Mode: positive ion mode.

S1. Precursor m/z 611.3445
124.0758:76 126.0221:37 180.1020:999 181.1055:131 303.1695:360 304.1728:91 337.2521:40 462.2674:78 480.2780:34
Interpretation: Ion C33H47N4O7+, likely [M+H]+ of C33H46N4O7; structure open. Class: Tetrapyrroles and derivatives. Estimated probability 0.84. Retention 219 s.
Peak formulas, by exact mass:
- m/z 303.1695 C17H23N2O3+
- m/z 180.1020 C10H14NO2+
- m/z 124.0758 C7H10NO+

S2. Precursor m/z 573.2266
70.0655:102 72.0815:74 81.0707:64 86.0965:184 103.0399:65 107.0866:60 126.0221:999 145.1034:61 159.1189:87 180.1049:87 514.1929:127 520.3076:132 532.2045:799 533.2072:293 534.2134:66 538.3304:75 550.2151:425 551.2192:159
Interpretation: Small ions: 103.0399 C4H7O3+, 86.0965 C5H12N+, 81.0707 C6H9+, 72.0815 C4H10N+, 70.0655 C4H8N+. Often a marker: 86.0965 (leucine or isoleucine immonium); isomers are possible. Retention 216 s.

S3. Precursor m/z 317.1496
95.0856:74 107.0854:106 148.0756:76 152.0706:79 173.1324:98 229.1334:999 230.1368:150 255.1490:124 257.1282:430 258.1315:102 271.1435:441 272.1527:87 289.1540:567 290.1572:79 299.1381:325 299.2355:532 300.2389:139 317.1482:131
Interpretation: Ion C17H21N2O4+, likely [M+H]+ of C17H20N2O4; structure open. Estimated probability 0.74. Retention 227 s.
Peak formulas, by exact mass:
- m/z 317.1482 precursor
- m/z 299.1381 C17H19N2O3+ (H2O lost)
- m/z 289.1540 C16H21N2O3+ (CO lost)
- m/z 271.1435 C16H19N2O2+ (CH2O2 lost)
- m/z 257.1282 C15H17N2O2+ (C2H4O2 lost)
- m/z 255.1490 C16H19N2O+ (CH2O3 lost)
- m/z 229.1334 C14H17N2O+ (C3H4O3 lost)
- m/z 173.1324 C13H17+
- m/z 152.0706 C8H10NO2+
- m/z 148.0756 C9H10NO+
- m/z 107.0854 C8H11+
- m/z 95.0856 C7H11+

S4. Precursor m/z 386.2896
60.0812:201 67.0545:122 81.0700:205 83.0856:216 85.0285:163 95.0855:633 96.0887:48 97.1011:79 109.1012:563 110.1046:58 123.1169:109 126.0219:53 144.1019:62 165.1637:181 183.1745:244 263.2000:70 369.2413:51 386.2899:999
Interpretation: Ion C21H40NO5+, likely [M+H]+ of C21H39NO5; structure open. Estimated probability 0.83. Retention 270 s.
Peak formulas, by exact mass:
- m/z 386.2899 precursor
- m/z 183.1745 C12H23O+
- m/z 165.1637 C12H21+
- m/z 144.1019 C7H14NO2+
- m/z 123.1169 C9H15+
- m/z 109.1012 C8H13+
- m/z 97.1011 C7H13+
- m/z 95.0855 C7H11+
- m/z 85.0285 C4H5O2+
- m/z 83.0856 C6H11+
- m/z 81.0700 C6H9+
- m/z 67.0545 C5H7+
- m/z 60.0812 C3H10N+

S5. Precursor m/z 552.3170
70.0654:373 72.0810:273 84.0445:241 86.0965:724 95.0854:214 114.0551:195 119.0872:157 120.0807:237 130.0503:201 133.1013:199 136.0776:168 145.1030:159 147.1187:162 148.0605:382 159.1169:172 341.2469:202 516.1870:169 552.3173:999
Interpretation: Small ions: 159.1169 C12H15+, 133.1013 C10H13+, 130.0503 C5H8NO3+, 120.0807 C8H10N+, 114.0551 C5H8NO2+, 95.0854 C7H11+, 86.0965 C5H12N+, 84.0445 C4H6NO+, 72.0810 C4H10N+, 70.0654 C4H8N+. Often a marker: 120.0807 (phenylalanine immonium), 86.0965 (leucine or isoleucine immonium), 84.0445 (glutamate or glutamine fragment); isomers are possible. Retention 197 s.

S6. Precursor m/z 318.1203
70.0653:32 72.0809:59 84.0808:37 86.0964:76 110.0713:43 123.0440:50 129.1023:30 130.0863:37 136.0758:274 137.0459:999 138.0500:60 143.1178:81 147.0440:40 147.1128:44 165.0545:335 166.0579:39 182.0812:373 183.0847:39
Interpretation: Small ions: 86.0964 C5H12N+, 72.0809 C4H10N+. Retention 26 s.

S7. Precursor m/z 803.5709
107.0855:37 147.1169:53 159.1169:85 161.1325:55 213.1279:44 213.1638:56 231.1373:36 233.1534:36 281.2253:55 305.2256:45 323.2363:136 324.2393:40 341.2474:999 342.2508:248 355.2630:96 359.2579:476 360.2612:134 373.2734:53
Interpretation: Small ions: 161.1325 C12H17+, 159.1169 C12H15+, 147.1169 C11H15+. Retention 242 s.

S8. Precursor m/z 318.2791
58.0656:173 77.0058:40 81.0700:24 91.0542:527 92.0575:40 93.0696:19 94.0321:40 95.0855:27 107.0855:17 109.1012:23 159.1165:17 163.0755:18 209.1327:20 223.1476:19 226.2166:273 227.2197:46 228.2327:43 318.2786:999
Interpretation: Ion C21H36NO+, likely [M]+ of C21H36NO; structure open. Class: Benzene and substituted derivatives. Estimated probability 0.90. Retention 242 s.
Structure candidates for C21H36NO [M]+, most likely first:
- CC(=O)CCCCCCCCCC[N+](C)(C)Cc1ccccc1 (in silico), p=0.23
- none of these, p=0.77
Peak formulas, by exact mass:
- m/z 318.2786 precursor
- m/z 228.2327 C14H30NO+ (C7H6 lost)
- m/z 226.2166 C14H28NO+ (C7H8 lost)
- m/z 109.1012 C8H13+
- m/z 95.0855 C7H11+
- m/z 91.0542 C7H7+
- m/z 81.0700 C6H9+
- m/z 58.0656 C3H8N+

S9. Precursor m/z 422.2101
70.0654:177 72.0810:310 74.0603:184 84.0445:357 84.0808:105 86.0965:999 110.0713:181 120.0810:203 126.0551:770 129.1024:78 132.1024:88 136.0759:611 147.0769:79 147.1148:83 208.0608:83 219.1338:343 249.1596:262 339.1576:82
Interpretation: Tentative formulas, best first: C21H32N3O4S+, score 0.21. Small ions: 132.1024 C6H14NO2+, 120.0810 C8H10N+, 86.0965 C5H12N+, 84.0808 C5H10N+, 84.0445 C4H6NO+, 74.0603 C3H8NO+, 72.0810 C4H10N+, 70.0654 C4H8N+. Often a marker: 120.0810 (phenylalanine immonium), 86.0965 (leucine or isoleucine immonium), 84.0445 (glutamate or glutamine fragment); isomers are possible. Retention 92 s.

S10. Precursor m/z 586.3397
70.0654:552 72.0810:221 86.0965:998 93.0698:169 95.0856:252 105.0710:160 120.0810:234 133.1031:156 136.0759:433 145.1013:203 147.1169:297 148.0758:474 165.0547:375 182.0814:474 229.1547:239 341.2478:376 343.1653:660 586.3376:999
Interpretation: Small ions: 147.1169 C11H15+, 145.1013 C11H13+, 120.0810 C8H10N+, 95.0856 C7H11+, 93.0698 C7H9+, 86.0965 C5H12N+, 72.0810 C4H10N+, 70.0654 C4H8N+. Often a marker: 120.0810 (phenylalanine immonium), 86.0965 (leucine or isoleucine immonium), 70.0654 (proline immonium); isomers are possible. Retention 204 s.

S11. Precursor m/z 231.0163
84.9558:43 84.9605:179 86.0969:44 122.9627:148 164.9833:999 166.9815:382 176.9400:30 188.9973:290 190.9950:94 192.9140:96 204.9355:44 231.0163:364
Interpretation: Likely inorganic or metal-containing ion. Estimated probability 0.80. Retention 13 s.

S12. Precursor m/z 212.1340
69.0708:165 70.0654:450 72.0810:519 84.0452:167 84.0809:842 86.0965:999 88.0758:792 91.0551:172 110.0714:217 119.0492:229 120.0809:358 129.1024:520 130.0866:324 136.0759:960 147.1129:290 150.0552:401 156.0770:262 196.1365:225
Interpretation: No annotation. Retention 96 s.

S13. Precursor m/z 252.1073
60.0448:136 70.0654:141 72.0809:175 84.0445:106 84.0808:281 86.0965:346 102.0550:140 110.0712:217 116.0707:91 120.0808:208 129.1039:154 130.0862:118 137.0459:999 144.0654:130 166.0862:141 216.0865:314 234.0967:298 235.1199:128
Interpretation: Ion C9H18NO7+, likely [M+H]+ of C9H17NO7; structure open. Estimated probability 0.77. Retention 53 s.
Structure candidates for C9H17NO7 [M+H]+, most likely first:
- CC(NC(C=O)C(O)C(O)C(O)CO)C(=O)O, p=0.14
- CC(OC(C(N)C=O)C(O)C(O)CO)C(=O)O, p=0.06
- N-(1-Deoxy-1-fructosyl)alanine, CC(NCC1(O)OC(CO)C(O)C1O)C(=O)O, p=0.03
- none of these, p=0.77
Peak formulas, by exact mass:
- m/z 234.0967 C9H16NO6+ (H2O lost)
- m/z 216.0865 C9H14NO5+ (2 H2O lost)
- m/z 144.0654 C6H10NO3+
- m/z 130.0862 C6H12NO2+
- m/z 120.0808 C8H10N+
- m/z 116.0707 C5H10NO2+
- m/z 102.0550 C4H8NO2+
- m/z 86.0965 C5H12N+
- m/z 84.0808 C5H10N+
- m/z 84.0445 C4H6NO+
- m/z 72.0809 C4H10N+
- m/z 70.0654 C4H8N+
- m/z 60.0448 C2H6NO+

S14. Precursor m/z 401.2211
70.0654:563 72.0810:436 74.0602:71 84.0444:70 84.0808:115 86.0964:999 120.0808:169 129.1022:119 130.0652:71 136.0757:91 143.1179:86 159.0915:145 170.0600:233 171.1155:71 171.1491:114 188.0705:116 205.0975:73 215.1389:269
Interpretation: Tentatively CC(C)C(NC(=O)C1CCCN1C(=O)C(N)Cc1c[nH]c2ccccc12)C(=O)O or a related isomer (C21H28N4O4, [M+H]+). Estimated probability 0.52. Retention 159 s.
Structure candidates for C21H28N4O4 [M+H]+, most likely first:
- CC(C)C(NC(=O)C1CCCN1C(=O)C(N)Cc1c[nH]c2ccccc12)C(=O)O, p=0.43
- CC(C)C(NC(=O)C(N)Cc1c[nH]c2ccccc12)C(=O)N1CCCC1C(=O)O, p=0.03
- none of these, p=0.54
Peak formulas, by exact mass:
- m/z 215.1389 C10H19N2O3+
- m/z 205.0975 C11H13N2O2+
- m/z 188.0705 C11H10NO2+
- m/z 171.1491 C9H19N2O+
- m/z 170.0600 C11H8NO+
- m/z 159.0915 C10H11N2+
- m/z 143.1179 C7H15N2O+
- m/z 136.0757 C8H10NO+
- m/z 130.0652 C9H8N+
- m/z 129.1022 C6H13N2O+
- m/z 120.0808 C8H10N+
- m/z 86.0964 C5H12N+
- m/z 84.0808 C5H10N+
- m/z 84.0444 C4H6NO+
- m/z 74.0602 C3H8NO+
- m/z 72.0810 C4H10N+
- m/z 70.0654 C4H8N+

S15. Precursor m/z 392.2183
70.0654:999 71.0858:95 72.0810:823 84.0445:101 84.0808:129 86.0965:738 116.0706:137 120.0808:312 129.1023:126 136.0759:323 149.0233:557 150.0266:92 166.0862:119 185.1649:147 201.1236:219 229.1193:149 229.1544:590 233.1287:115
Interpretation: Tentatively Tyr-Pro-Ile, CCC(C)C(NC(=O)C1CCCN1C(=O)C(N)Cc1ccc(O)cc1)C(=O)O or a related isomer (C20H29N3O5, [M+H]+). Estimated probability 0.50. Retention 136 s.
Peak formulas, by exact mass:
- m/z 233.1287 C13H17N2O2+
- m/z 229.1544 C11H21N2O3+
- m/z 229.1193 C10H17N2O4+
- m/z 201.1236 C9H17N2O3+
- m/z 185.1649 C10H21N2O+
- m/z 166.0862 C9H12NO2+
- m/z 149.0233 C8H5O3+
- m/z 136.0759 C8H10NO+
- m/z 129.1023 C6H13N2O+
- m/z 120.0808 C8H10N+
- m/z 116.0706 C5H10NO2+
- m/z 86.0965 C5H12N+
- m/z 84.0808 C5H10N+
- m/z 84.0445 C4H6NO+
- m/z 72.0810 C4H10N+
- m/z 71.0858 C5H11+
- m/z 70.0654 C4H8N+

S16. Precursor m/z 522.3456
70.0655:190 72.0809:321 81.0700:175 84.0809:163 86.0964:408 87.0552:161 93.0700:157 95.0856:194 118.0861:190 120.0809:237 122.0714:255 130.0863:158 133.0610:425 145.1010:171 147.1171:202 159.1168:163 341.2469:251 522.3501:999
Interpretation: Small ions: 159.1168 C12H15+, 147.1171 C11H15+, 145.1010 C11H13+, 120.0809 C8H10N+, 118.0861 C5H12NO2+, 95.0856 C7H11+, 93.0700 C7H9+, 87.0552 C3H7N2O+, 86.0964 C5H12N+, 84.0809 C5H10N+, 81.0700 C6H9+, 72.0809 C4H10N+, 70.0655 C4H8N+. Often a marker: 120.0809 (phenylalanine immonium), 86.0964 (leucine or isoleucine immonium), 84.0809 (lysine or pipecolate immonium); isomers are possible. Retention 204 s.

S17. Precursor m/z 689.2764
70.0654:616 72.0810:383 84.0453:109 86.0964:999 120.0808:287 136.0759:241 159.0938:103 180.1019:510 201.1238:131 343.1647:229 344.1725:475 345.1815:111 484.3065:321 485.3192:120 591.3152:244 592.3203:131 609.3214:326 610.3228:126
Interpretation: Mass differences fit SO3 to 609.3214. Small ions: 120.0808 C8H10N+, 86.0964 C5H12N+, 84.0453 C4H6NO+, 72.0810 C4H10N+, 70.0654 C4H8N+. Often a marker: 120.0808 (phenylalanine immonium), 86.0964 (leucine or isoleucine immonium), 70.0654 (proline immonium); isomers are possible. Retention 174 s.

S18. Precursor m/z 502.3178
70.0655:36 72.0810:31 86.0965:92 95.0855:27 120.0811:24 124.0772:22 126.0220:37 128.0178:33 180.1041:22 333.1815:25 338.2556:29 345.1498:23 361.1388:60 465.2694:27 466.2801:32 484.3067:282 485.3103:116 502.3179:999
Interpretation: Best ion formula, uncertain: C29H44NO6+. A better scan would help confirm this. Estimated probability 0.65. Retention 198 s.
Peak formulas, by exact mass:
- m/z 502.3179 precursor
- m/z 484.3067 C29H42NO5+ (H2O lost)
- m/z 338.2556 C16H36NO6+
- m/z 120.0811 C8H10N+
- m/z 95.0855 C7H11+
- m/z 86.0965 C5H12N+
- m/z 72.0810 C4H10N+
- m/z 70.0655 C4H8N+

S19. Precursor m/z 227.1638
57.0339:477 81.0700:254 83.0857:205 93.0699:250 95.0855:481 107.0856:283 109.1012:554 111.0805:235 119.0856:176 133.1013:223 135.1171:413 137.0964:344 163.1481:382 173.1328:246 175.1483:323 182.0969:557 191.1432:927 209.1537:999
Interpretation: Ion C13H23O3+, likely [M+H]+ of C13H22O3; structure open. Estimated probability 0.82. Retention 254 s.
Peak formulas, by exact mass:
- m/z 209.1537 C13H21O2+ (H2O lost)
- m/z 191.1432 C13H19O+ (2 H2O lost)
- m/z 173.1328 C13H17+ (3 H2O lost)
- m/z 163.1481 C12H19+ (CH2O2 + H2O lost)
- m/z 137.0964 C9H13O+ (C4H10O2 lost)
- m/z 135.1171 C10H15+ (C3H8O3 lost)
- m/z 133.1013 C10H13+ (C3H10O3 lost)
- m/z 119.0856 C9H11+
- m/z 111.0805 C7H11O+
- m/z 109.1012 C8H13+
- m/z 107.0856 C8H11+
- m/z 95.0855 C7H11+
- m/z 93.0699 C7H9+
- m/z 83.0857 C6H11+
- m/z 81.0700 C6H9+
- m/z 57.0339 C3H5O+

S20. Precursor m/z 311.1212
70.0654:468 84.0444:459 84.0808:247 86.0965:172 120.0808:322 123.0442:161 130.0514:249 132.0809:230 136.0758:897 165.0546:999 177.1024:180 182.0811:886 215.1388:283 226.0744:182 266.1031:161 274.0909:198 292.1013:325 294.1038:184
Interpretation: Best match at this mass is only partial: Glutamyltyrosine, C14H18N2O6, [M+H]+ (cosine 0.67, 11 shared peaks). Tentative formulas, best first: C12H20N2NaO6+, score 0.12. Small ions: 132.0809 C9H10N+, 120.0808 C8H10N+, 86.0965 C5H12N+, 84.0808 C5H10N+, 84.0444 C4H6NO+, 70.0654 C4H8N+. Often a marker: 120.0808 (phenylalanine immonium), 86.0965 (leucine or isoleucine immonium), 84.0808 (lysine or pipecolate immonium); isomers are possible. Retention 50 s.

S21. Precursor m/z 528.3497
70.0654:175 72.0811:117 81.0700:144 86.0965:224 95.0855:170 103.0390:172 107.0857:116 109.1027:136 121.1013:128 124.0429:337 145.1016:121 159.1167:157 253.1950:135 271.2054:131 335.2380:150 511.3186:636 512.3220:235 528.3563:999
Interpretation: Small ions: 159.1167 C12H15+, 145.1016 C11H13+, 121.1013 C9H13+, 107.0857 C8H11+, 103.0390 C4H7O3+, 95.0855 C7H11+, 86.0965 C5H12N+, 81.0700 C6H9+, 72.0811 C4H10N+, 70.0654 C4H8N+. Often a marker: 86.0965 (leucine or isoleucine immonium), 70.0654 (proline immonium); isomers are possible. Retention 219 s.

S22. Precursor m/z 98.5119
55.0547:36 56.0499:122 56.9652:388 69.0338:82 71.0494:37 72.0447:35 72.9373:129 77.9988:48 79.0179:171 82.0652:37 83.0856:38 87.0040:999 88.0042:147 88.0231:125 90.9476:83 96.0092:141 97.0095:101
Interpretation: Not annotated. Retention 37 s.

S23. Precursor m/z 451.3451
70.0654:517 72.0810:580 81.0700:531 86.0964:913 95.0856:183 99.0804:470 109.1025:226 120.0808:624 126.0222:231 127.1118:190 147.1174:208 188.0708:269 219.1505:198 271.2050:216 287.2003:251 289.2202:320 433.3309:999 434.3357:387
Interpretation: Small ions: 147.1174 C11H15+, 120.0808 C8H10N+, 95.0856 C7H11+, 86.0964 C5H12N+, 81.0700 C6H9+, 72.0810 C4H10N+, 70.0654 C4H8N+. Often a marker: 120.0808 (phenylalanine immonium), 86.0964 (leucine or isoleucine immonium), 70.0654 (proline immonium); isomers are possible. Retention 183 s.

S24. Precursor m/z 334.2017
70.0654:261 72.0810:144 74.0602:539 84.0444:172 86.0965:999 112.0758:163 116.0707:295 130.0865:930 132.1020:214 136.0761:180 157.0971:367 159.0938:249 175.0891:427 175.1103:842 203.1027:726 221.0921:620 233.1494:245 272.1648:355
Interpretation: Small ions: 136.0761 C8H10NO+, 116.0707 C5H10NO2+, 86.0965 C5H12N+, 84.0444 C4H6NO+, 74.0602 C3H8NO+, 72.0810 C4H10N+, 70.0654 C4H8N+. Often a marker: 136.0761 (tyrosine immonium), 86.0965 (leucine or isoleucine immonium), 84.0444 (glutamate or glutamine fragment); isomers are possible. Retention 91 s.

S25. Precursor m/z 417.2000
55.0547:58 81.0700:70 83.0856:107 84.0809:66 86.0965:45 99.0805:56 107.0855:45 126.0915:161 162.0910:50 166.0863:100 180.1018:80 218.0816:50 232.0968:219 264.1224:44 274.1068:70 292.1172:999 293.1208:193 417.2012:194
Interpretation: Small ions: 84.0809 C5H10N+, 83.0856 C6H11+, 81.0700 C6H9+, 55.0547 C4H7+. Retention 212 s.

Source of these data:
Source: Mus musculus
Acquired on: Q-Exactive
Preparation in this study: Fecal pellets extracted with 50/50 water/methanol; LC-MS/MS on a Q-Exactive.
Setting: On counter
Medium: high-fat diet
Genotype: LDLR knockout
Cage: 12
Latitude and longitude as deposited: 32.84 N, 117.26 W
Material: feces
Dose: 4 weeks
Time: collection 8
Treatment: room air control
Extract: 50/50 water/methanol
Project: Mouse Fecal Metabolites
